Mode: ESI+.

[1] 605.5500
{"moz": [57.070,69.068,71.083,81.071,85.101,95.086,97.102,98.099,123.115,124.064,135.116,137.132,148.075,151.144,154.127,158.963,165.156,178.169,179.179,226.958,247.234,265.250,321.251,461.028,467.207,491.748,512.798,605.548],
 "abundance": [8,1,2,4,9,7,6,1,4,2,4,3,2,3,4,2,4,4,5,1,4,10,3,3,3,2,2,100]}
Ion formula probably C39H73O4+.

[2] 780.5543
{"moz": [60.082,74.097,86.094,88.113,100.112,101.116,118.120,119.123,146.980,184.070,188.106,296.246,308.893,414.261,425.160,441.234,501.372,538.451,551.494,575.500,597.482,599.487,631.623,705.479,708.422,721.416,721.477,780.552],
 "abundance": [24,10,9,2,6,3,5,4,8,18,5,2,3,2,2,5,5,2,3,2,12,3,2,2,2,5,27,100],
 "ion": ["C3H10N+","C4H12N+","","C5H14N+","C6H14N+","","","","","","C12H14NO+","","","","","","","","","C37H67O4+","","","","C41H70O7P+ (loss of C3H9NO)","","","C41H70O8P+ (loss of C3H9N)","precursor"]}
C44H79NO8P+; most likely C44H79NO8P as [M]+. No structure assigned. Confidence 0.74.

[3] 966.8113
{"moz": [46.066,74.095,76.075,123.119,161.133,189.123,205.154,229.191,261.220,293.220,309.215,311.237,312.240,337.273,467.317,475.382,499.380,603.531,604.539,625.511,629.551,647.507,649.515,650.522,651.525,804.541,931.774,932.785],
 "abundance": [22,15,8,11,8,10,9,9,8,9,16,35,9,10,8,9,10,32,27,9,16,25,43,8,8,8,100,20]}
Neutral losses: H2O + NH3 to 931.774. Small ions: 161.133 C12H17+, 76.075 C3H10NO+, 46.066 C2H8N+.

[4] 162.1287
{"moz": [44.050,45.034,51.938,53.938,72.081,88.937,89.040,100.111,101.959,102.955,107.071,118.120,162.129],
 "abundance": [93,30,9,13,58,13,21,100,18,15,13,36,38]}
Small ions: 100.111 C6H14N+, 44.050 C2H6N+.

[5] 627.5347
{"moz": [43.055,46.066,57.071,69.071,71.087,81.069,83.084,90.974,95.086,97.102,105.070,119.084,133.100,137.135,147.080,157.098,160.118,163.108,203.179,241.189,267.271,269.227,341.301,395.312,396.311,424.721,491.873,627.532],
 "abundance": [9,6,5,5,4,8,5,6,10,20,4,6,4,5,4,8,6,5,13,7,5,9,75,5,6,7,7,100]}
Ion formula probably C41H71O4+.

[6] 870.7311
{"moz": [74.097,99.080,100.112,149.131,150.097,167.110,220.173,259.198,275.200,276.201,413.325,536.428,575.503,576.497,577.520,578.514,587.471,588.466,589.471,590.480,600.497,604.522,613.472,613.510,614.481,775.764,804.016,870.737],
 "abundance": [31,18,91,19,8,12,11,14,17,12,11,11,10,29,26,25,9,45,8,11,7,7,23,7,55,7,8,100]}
Small ions: 100.112 C6H14N+, 74.097 C4H12N+.

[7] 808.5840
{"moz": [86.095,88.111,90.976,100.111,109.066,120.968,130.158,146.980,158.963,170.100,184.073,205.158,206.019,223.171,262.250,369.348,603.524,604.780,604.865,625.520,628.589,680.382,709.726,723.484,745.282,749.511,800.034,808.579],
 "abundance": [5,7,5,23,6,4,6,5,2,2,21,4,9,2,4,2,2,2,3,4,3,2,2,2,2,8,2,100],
 "ion": ["C5H12N+","C5H14N+","","","","C2H2O4P+","C8H20N+","","","","C5H15NO4P+","C14H21O+","","","","C27H45+","","","","","","","","","","C43H74O8P+ (loss of C3H9N)","","precursor"]}
Ion formula probably C46H83NO8P+. Class: Glycerophospholipids. Confidence 0.74.

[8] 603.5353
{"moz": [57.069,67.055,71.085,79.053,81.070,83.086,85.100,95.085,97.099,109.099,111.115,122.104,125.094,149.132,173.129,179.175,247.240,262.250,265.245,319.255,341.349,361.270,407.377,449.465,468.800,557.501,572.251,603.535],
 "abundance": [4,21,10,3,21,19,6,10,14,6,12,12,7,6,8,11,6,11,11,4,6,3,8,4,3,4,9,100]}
Ion formula probably C39H71O4+.

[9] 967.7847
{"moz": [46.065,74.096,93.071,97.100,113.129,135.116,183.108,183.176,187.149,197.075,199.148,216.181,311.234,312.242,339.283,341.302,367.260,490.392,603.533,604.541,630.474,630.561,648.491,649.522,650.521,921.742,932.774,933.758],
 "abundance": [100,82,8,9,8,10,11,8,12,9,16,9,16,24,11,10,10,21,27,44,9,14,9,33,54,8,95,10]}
Small ions: 97.100 C7H13+, 93.071 C7H9+, 74.096 C4H12N+, 46.065 C2H8N+.

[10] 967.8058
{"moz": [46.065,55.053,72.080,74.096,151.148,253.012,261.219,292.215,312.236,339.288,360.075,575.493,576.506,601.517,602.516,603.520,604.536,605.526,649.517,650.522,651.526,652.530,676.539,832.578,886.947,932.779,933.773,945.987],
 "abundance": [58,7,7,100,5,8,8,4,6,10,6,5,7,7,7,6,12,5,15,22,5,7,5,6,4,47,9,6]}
Small ions: 151.148 C11H19+, 74.096 C4H12N+, 72.080 C4H10N+, 55.053 C4H7+, 46.065 C2H8N+.

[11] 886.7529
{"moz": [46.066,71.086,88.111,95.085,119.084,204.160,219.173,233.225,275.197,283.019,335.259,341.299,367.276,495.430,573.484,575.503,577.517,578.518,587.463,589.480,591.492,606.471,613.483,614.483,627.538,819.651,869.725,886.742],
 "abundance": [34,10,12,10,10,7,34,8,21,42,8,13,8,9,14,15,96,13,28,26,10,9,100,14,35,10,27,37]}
Neutral losses: NH3 to 869.725. Small ions: 95.085 C7H11+, 88.111 C5H14N+, 71.086 C5H11+, 46.066 C2H8N+.

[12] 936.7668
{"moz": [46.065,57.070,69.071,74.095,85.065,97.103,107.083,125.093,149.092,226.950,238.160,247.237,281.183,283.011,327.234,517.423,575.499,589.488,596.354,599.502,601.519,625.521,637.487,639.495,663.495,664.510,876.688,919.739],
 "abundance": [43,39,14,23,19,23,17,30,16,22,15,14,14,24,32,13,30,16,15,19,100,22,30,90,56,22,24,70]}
Neutral losses: NH3 to 919.739. Small ions: 85.065 C5H9O+, 74.095 C4H12N+, 69.071 C5H9+, 57.070 C4H9+, 46.065 C2H8N+.

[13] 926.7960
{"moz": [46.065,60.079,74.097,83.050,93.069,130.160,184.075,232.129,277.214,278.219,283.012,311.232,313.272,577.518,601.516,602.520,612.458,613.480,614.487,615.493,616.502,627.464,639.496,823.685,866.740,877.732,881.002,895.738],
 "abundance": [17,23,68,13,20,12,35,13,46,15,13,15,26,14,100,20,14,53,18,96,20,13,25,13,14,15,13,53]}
Small ions: 130.160 C8H20N+, 93.069 C7H9+, 83.050 C5H7O+, 74.097 C4H12N+, 46.065 C2H8N+.

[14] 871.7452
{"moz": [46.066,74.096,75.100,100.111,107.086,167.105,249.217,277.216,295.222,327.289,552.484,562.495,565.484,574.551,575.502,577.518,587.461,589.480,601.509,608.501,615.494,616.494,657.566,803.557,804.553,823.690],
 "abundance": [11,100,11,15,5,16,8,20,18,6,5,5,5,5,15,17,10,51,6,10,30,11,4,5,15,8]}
Small ions: 100.111 C6H14N+, 74.096 C4H12N+, 46.066 C2H8N+.

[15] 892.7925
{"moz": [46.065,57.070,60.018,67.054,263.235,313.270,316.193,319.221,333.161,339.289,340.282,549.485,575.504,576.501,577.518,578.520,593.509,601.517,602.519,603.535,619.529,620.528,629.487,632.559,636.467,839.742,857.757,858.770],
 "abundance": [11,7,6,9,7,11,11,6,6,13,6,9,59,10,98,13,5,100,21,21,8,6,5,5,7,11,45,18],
 "ion": ["","C4H9+","","C5H7+","C18H31O+","","","","","C21H39O3+","C20H38NO3+","C35H65O4+","C37H67O4+","C36H66NO4+","C37H69O4+","","C37H69O5+","","","C39H71O4+","C39H71O5+","C38H70NO5+","","C40H74NO4+","","C55H99O5+ (loss of 2 H2O + NH3)","C55H101O6+ (loss of H2O + NH3)",""]}
Composition C55H106NO7+; not identified further. Class: Glycerolipids. Confidence 1.00.

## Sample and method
Organism: Homo sapiens
Instrument: 6545 Q-TOF LC/MS
Dataset: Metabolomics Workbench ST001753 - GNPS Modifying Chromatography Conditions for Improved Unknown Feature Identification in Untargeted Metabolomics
